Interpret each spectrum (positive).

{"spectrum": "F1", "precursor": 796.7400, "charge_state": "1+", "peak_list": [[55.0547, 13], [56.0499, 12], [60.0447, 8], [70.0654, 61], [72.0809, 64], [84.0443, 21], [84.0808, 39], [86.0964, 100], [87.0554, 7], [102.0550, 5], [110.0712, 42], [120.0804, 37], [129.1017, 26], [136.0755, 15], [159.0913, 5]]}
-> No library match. No formula scored well. Low-mass fragments fit 136.0755 C8H10NO+, 129.1017 C6H13N2O+, 120.0804 C8H10N+, 110.0712 C5H8N3+, 87.0554 C3H7N2O+, 86.0964 C5H12N+, 84.0808 C5H10N+, 84.0443 C4H6NO+, 72.0809 C4H10N+, 70.0654 C4H8N+, 60.0447 C2H6NO+, 56.0499 C3H6N+, 55.0547 C4H7+. Retention time: 295 s.

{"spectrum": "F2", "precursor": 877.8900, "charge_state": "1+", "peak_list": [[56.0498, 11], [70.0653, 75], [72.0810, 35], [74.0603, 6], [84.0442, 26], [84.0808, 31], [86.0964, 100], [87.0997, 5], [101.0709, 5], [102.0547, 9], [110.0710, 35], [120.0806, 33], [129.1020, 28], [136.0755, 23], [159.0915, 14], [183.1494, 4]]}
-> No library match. No formula scored well. Low-mass fragments fit 159.0915 C10H11N2+, 136.0755 C8H10NO+, 129.1020 C6H13N2O+, 120.0806 C8H10N+, 110.0710 C5H8N3+, 102.0547 C4H8NO2+, 86.0964 C5H12N+, 84.0808 C5H10N+, 84.0442 C4H6NO+, 74.0603 C3H8NO+, 72.0810 C4H10N+, 70.0653 C4H8N+, 56.0498 C3H6N+. Retention time: 317 s.

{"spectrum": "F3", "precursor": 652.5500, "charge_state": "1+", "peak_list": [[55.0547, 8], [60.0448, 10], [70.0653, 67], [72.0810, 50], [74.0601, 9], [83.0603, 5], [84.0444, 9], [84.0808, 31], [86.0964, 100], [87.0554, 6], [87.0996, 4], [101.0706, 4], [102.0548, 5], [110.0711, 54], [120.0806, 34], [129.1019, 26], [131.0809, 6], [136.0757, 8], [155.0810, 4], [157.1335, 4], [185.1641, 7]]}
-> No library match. No formula scored well. Low-mass fragments fit 136.0757 C8H10NO+, 131.0809 C5H11N2O2+, 129.1019 C6H13N2O+, 120.0806 C8H10N+, 110.0711 C5H8N3+, 102.0548 C4H8NO2+, 87.0554 C3H7N2O+, 86.0964 C5H12N+, 84.0808 C5H10N+, 84.0444 C4H6NO+, 83.0603 C4H7N2+, 74.0601 C3H8NO+, 72.0810 C4H10N+, 70.0653 C4H8N+, 60.0448 C2H6NO+. Retention time: 316 s.

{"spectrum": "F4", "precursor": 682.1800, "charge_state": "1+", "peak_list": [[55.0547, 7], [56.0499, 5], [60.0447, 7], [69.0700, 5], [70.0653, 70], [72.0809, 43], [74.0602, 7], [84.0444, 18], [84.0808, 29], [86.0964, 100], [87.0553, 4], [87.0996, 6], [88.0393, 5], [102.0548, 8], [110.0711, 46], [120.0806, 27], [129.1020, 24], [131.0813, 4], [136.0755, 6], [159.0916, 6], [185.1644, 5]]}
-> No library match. No formula scored well. Low-mass fragments fit 159.0916 C10H11N2+, 136.0755 C8H10NO+, 129.1020 C6H13N2O+, 120.0806 C8H10N+, 110.0711 C5H8N3+, 102.0548 C4H8NO2+, 88.0393 C3H6NO2+, 86.0964 C5H12N+, 84.0808 C5H10N+, 84.0444 C4H6NO+, 74.0602 C3H8NO+, 72.0809 C4H10N+, 70.0653 C4H8N+, 60.0447 C2H6NO+, 56.0499 C3H6N+, 55.0547 C4H7+. Retention time: 312 s.

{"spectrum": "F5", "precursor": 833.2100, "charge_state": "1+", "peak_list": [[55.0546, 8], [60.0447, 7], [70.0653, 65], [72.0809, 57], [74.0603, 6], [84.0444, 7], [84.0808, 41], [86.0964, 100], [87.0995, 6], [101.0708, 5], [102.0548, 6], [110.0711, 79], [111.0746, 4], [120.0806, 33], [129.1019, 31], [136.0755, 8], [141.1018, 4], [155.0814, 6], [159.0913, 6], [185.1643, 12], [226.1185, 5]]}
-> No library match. No formula scored well. Low-mass fragments fit 159.0913 C10H11N2+, 155.0814 C7H11N2O2+, 136.0755 C8H10NO+, 129.1019 C6H13N2O+, 120.0806 C8H10N+, 110.0711 C5H8N3+, 102.0548 C4H8NO2+, 86.0964 C5H12N+, 84.0808 C5H10N+, 84.0444 C4H6NO+, 74.0603 C3H8NO+, 72.0809 C4H10N+, 70.0653 C4H8N+, 60.0447 C2H6NO+, 55.0546 C4H7+. Retention time: 323 s.

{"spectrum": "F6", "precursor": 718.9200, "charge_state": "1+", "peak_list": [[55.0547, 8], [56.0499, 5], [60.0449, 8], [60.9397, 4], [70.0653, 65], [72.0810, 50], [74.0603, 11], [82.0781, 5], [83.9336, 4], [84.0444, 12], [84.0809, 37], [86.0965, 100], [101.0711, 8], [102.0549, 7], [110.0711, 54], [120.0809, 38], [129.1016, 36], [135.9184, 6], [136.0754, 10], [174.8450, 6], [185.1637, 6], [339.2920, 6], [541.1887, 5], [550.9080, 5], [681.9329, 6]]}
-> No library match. No formula scored well. Low-mass fragments fit 136.0754 C8H10NO+, 129.1016 C6H13N2O+, 120.0809 C8H10N+, 110.0711 C5H8N3+, 102.0549 C4H8NO2+, 101.0711 C4H9N2O+, 86.0965 C5H12N+, 84.0809 C5H10N+, 84.0444 C4H6NO+, 74.0603 C3H8NO+, 72.0810 C4H10N+, 70.0653 C4H8N+, 56.0499 C3H6N+, 55.0547 C4H7+. Retention time: 306 s.

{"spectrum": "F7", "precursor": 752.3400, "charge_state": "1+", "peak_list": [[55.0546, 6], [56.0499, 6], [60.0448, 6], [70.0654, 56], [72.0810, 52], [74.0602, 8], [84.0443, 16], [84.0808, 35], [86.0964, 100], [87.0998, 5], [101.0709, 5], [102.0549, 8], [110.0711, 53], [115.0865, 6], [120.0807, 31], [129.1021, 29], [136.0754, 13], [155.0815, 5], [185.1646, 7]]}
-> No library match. No formula scored well. Low-mass fragments fit 155.0815 C7H11N2O2+, 136.0754 C8H10NO+, 129.1021 C6H13N2O+, 120.0807 C8H10N+, 115.0865 C5H11N2O+, 110.0711 C5H8N3+, 102.0549 C4H8NO2+, 101.0709 C4H9N2O+, 86.0964 C5H12N+, 84.0808 C5H10N+, 84.0443 C4H6NO+, 74.0602 C3H8NO+, 72.0810 C4H10N+, 70.0654 C4H8N+, 60.0448 C2H6NO+, 56.0499 C3H6N+, 55.0546 C4H7+. Retention time: 299 s.

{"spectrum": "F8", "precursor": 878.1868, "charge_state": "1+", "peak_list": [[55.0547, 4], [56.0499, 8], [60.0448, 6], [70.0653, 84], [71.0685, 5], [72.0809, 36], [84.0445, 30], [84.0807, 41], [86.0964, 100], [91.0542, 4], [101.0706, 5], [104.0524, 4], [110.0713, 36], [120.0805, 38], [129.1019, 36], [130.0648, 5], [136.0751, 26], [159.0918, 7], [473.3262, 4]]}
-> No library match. No formula scored well. Low-mass fragments fit 159.0918 C10H11N2+, 136.0751 C8H10NO+, 130.0648 C9H8N+, 129.1019 C6H13N2O+, 120.0805 C8H10N+, 110.0713 C5H8N3+, 101.0706 C4H9N2O+, 86.0964 C5H12N+, 84.0807 C5H10N+, 84.0445 C4H6NO+, 72.0809 C4H10N+, 70.0653 C4H8N+. Retention time: 324 s.

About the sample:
Species: Mus musculus
MS platform: Q Exactive
Preparation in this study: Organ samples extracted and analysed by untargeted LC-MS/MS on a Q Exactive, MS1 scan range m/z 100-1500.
Sample: sex: female
Title: ABX 3D Mouse Plates 22-28
Tags: 3DMouse
